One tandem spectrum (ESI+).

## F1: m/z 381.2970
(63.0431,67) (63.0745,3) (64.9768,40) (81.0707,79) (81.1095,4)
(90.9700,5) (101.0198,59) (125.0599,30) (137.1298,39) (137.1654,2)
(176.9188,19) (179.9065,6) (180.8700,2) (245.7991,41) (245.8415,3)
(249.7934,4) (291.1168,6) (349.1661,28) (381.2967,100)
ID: Fragments with one fitting formula: 125.0599 C7H9O2+, 63.0431 C2H7O2+.

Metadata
Species: Homo sapiens
Mass spectrometer: 6545 Q-TOF LC/MS
Dataset: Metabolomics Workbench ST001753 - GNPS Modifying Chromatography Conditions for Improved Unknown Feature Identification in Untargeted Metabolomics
